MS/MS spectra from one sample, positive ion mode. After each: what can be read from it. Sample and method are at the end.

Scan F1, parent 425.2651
113.000	32	CH6O4P+
169.026	89	C4H10O5P+
170.028	8
187.035	9	C4H12O6P+
239.234	8
313.273	100	C19H37O3+
314.275	26
-> Tentatively CCCCCCCCCCCCCCCC(=O)OCC(O)COP(=O)(O)OC or a related isomer (C20H41O7P, [M+H]+). Likely class: Glycerophospholipids. RT 6.6 min.
Chance of each structure for C20H41O7P [M+H]+: CCCCCCCCCCCCCCCC(=O)OCC(O)COP(=O)(O)OC: 62% | CCCCCCCCCCCCCCCC(=O)OC(CO)COP(=O)(O)OC (in silico): 5% | something else: 33%

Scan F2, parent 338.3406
256.263	100	C16H34NO+ loss of C6H10
257.267	22
338.341	49	C22H44NO+ (precursor)
-> [M+H]+ of C22H43NO; probably N-cyclohexylhexadecanamide, CCCCCCCCCCCCCCCC(=O)NC1CCCCC1 or a near isomer. Likely class: Fatty Acyls. RT 8.4 min.
Chance of each structure for C22H43NO [M+H]+: N-cyclohexylhexadecanamide, CCCCCCCCCCCCCCCC(=O)NC1CCCCC1: 75% | something else: 25%

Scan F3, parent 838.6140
109.100	5	C8H13+
145.101	5	C11H13+
147.116	11	C11H15+
161.133	14	C12H17+
162.133	5
173.139	5
255.210	27	C19H27+
256.212	8
261.219	11
483.251	6
820.607	11	C51H82NO7+ loss of H2O
821.613	13	C51H83NO7+•
836.609	5
838.620	100	C51H84NO8+ (precursor)
-> Tentative composition C51H84NO8+. RT 5.5 min.
Chance of each structure for C51H83NO8 [M+H]+: CCC=CCC=CCC=CCCCCCCCC(=O)OCC1OC(OC2CCC3(C)C(CCC4C3CCC3(C)C4CC4OC5(CCC(C)CN5)C(C)C43)C2)C(O)C(O)C1O (in silico): 12% | something else: 88%

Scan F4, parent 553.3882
263.199	9	C15H28NaO2+
313.181	100	C15H30NaO3S+
314.182	15
315.178	4
553.388	38	C30H58NaO5S+ (precursor)
-> Ion C30H58NaO5S+, likely [M+Na]+ of C30H58O5S; structure open. RT 9.3 min.
Chance of each structure for C30H58O5S [M+Na]+: Didodecyl 3,3'-sulphinylbispropionate, CCCCCCCCCCCCOC(=O)CC[S+]([O-])CCC(=O)OCCCCCCCCCCCC: 37% | something else: 63%

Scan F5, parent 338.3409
102.092	5	C5H12NO+
116.108	6
256.262	100	C16H34NO+ loss of C6H10
257.264	9
258.270	5
338.340	25	C22H44NO+ (precursor)
-> [M+H]+ of C22H43NO; probably N-cyclohexylhexadecanamide, CCCCCCCCCCCCCCCC(=O)NC1CCCCC1 or a near isomer. Likely class: Fatty Acyls. RT 8.4 min.
Chance of each structure for C22H43NO [M+H]+: N-cyclohexylhexadecanamide, CCCCCCCCCCCCCCCC(=O)NC1CCCCC1: 74% | something else: 26%

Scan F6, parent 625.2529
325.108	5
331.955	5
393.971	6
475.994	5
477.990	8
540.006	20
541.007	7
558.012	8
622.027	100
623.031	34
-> Tentative composition C36H37N2O8+. Much of the strong signal is not assigned to this ion. RT 4.4 min.

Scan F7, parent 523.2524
133.100	9	C10H13+
135.117	8	C10H15+
137.096	35	C9H13O+
149.096	11	C10H13O+
163.147	9
173.133	21	C13H17+
191.140	13
201.127	15	C14H17O+
215.142	20	C15H19O+
219.136	16
257.190	27	C18H25O+
259.203	10
275.200	100	C18H27O2+
276.201	17
-> Tentative composition C27H39O10+. RT 3.8 min.
Chance of each structure for C27H38O10 [M+H]+: CC(C=CC1=C(C)C(=O)CCC1(C)C)=CC=CC(C)OC1OC(COC(=O)CC(=O)O)C(O)C(O)C1O (in silico): 12% | something else: 88%

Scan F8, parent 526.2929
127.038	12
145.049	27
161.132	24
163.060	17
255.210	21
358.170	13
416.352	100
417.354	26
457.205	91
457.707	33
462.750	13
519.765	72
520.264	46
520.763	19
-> By mass alone: 161.132 C12H17+. RT 3.5 min.

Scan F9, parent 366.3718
284.294	100	C18H38NO+ loss of C6H10
285.297	20
366.372	44	C24H48NO+ (precursor)
-> [M+H]+ of C24H47NO; probably N-cyclohexyloctadecanamide, CCCCCCCCCCCCCCCCCC(=O)NC1CCCCC1 or a near isomer. Likely class: Fatty Acyls. RT 9.0 min.
Chance of each structure for C24H47NO [M+H]+: N-cyclohexyloctadecanamide, CCCCCCCCCCCCCCCCCC(=O)NC1CCCCC1: 78% | something else: 22%

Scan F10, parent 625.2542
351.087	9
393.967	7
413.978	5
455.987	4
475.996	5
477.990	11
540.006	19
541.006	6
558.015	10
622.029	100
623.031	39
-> Tentative composition C36H37N2O8+. Much of the strong signal is not assigned to this ion. RT 4.3 min.

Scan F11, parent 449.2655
112.999	9	CH6O4P+
123.118	7
149.132	5	C11H17+
169.026	22	C4H10O5P+
187.036	10	C4H12O6P+
263.233	9
337.272	100	C21H37O3+
338.275	28
-> Tentatively CCCCCC=CCC=CCCCCCCCC(=O)OCC(O)COP(=O)(O)OC or a related isomer (C22H41O7P, [M+H]+). Likely class: Glycerophospholipids. RT 6.1 min.
Chance of each structure for C22H41O7P [M+H]+: CCCCCC=CCC=CCCCCCCCC(=O)OCC(O)COP(=O)(O)OC: 59% | CCCCCC=CCC=CCCCCCCCC(=O)OC(CO)COP(=O)(O)OC (in silico): 4% | something else: 37%

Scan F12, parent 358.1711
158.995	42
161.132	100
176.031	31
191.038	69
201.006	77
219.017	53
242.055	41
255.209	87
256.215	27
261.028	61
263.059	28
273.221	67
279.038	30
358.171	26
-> By mass alone: 161.132 C12H17+. RT 3.5 min.

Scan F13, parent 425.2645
109.102	4
113.000	29	CH6O4P+
169.025	79	C4H10O5P+
170.029	5
187.037	9	C4H12O6P+
313.273	100	C19H37O3+
314.274	22
315.280	6
-> Tentatively CCCCCCCCCCCCCCCC(=O)OCC(O)COP(=O)(O)OC or a related isomer (C20H41O7P, [M+H]+). Likely class: Glycerophospholipids. RT 6.5 min.
Chance of each structure for C20H41O7P [M+H]+: CCCCCCCCCCCCCCCC(=O)OCC(O)COP(=O)(O)OC: 62% | CCCCCCCCCCCCCCCC(=O)OC(CO)COP(=O)(O)OC (in silico): 5% | something else: 33%

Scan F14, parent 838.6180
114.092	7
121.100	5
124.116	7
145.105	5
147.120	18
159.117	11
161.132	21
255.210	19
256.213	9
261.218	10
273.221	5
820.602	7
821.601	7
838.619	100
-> By mass alone: 161.132 C12H17+, 159.117 C12H15+, 114.092 C6H12NO+. RT 5.6 min.

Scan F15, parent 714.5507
121.099	4
135.115	5
250.250	12
262.252	100	C18H32N+
263.255	17
272.256	6
280.262	11	C18H34NO+
516.479	13	C34H62NO2+
534.487	8	C34H64NO3+
599.508	8
600.505	5
-> A weak lead: HexCer 34:2;O3, C40H75NO9, [M+H]+. RT 8.7 min.

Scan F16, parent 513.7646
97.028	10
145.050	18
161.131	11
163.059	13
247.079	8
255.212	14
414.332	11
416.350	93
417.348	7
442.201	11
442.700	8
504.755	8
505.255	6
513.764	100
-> No confident match or formula. RT 3.6 min.

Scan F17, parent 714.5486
95.085	5	C7H11+
121.100	6	C9H13+
245.226	10	C18H29+
250.252	16	C17H32N+
262.252	100	C18H32N+
263.254	22
264.259	9
280.262	16	C18H34NO+
281.269	6
504.476	6	C33H62NO2+
516.473	14
534.484	9
599.499	6
696.541	7	C40H74NO8+ loss of H2O
-> A weak lead: HexCer 34:2;O3, C40H75NO9, [M+H]+. RT 8.7 min.

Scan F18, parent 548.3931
115.038	8	C5H7O3+
126.125	5
133.048	3
145.048	3
161.132	5	C12H17+
163.060	5	C6H11O5+
255.211	17	C19H27+
256.212	3
387.146	3
405.266	5
416.350	11	C27H46NO2+
530.384	8	C32H52NO5+ loss of H2O
531.376	5
548.393	100	C32H54NO6+ (precursor)
-> Ion C32H54NO6+, likely [M+H]+ of C32H53NO6; structure open. Likely class: Steroids and steroid derivatives. RT 3.6 min.
Chance of each structure for C32H53NO6 [M+H]+: CC1CCC2(NC1)OC1CC3C4CCC5CC(OC6OCC(O)C(O)C6O)CCC5(C)C4CCC3(C)C1C2C (in silico): 17% | something else: 83%

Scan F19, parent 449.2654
95.087	4
109.101	8	C8H13+
113.000	18	CH6O4P+
169.026	15	C4H10O5P+
245.224	6
263.236	9	C18H31O+
337.273	100	C21H37O3+
338.275	27
-> Tentatively CCCCCC=CCC=CCCCCCCCC(=O)OCC(O)COP(=O)(O)OC or a related isomer (C22H41O7P, [M+H]+). Likely class: Glycerophospholipids. RT 6.1 min.
Chance of each structure for C22H41O7P [M+H]+: CCCCCC=CCC=CCCCCCCCC(=O)OCC(O)COP(=O)(O)OC: 60% | CCCCCC=CCC=CCCCCCCCC(=O)OC(CO)COP(=O)(O)OC (in silico): 4% | something else: 36%

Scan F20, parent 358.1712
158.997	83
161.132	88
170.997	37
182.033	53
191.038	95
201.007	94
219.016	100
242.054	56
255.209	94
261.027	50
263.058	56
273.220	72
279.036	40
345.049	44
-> By mass alone: 161.132 C12H17+. RT 3.6 min.

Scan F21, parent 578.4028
127.039	9	C6H7O3+
161.131	5	C12H17+
255.209	18	C19H27+
435.263	6	C24H37NO6+•
560.397	7	C33H54NO6+ loss of H2O
578.403	100	C33H56NO7+ (precursor)
-> Tentative composition C33H56NO7+. Likely class: Steroids and steroid derivatives. RT 4.3 min.
Chance of each structure: Jurubin, CC(CCC1(O)OC2CC3C4CCC5CC(N)CCC5(C)C4CCC3(C)C2C1C)COC1OC(CO)C(O)C(O)C1O as [M+H-H2O]+: 30% | CC1CCC2(NC1)OC1CC3C4CCC5CC(OC6OC(CO)C(O)C(O)C6O)CCC5(C)C4CCC3(C)C1C2C as [M+H]+: 19% | Capsicastrine, CC1CCC(C(C)C2C(O)CC3C4CC=C5CC(OC6OC(CO)C(O)C(O)C6O)CCC5(C)C4CCC32C)NC1 as [M+H]+: 10% | CC(CCC1(O)OC2CC3C4CCC5CC(N)CCC5(C)C4CCC3(C)C2C1C)COC1OC(CO)C=C(O)C1O as [M+H]+ (in silico): 3% | something else: 38%

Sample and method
Source: Solanum lycopersicum
MS platform: maXis
Preparation in this study: Tissue extracted in 2:2:1 ethyl acetate:methanol:water with bead beating, dried, resuspended in 9:1 methanol:water; C18 Kinetex UHPLC, water/acetonitrile formic acid gradient, Bruker maXis QTOF ESI positive DDA.
Method: maXis QTOF, C18, positive mode
Material: petiole
Project: 3D Nightshade MaXis
Keywords: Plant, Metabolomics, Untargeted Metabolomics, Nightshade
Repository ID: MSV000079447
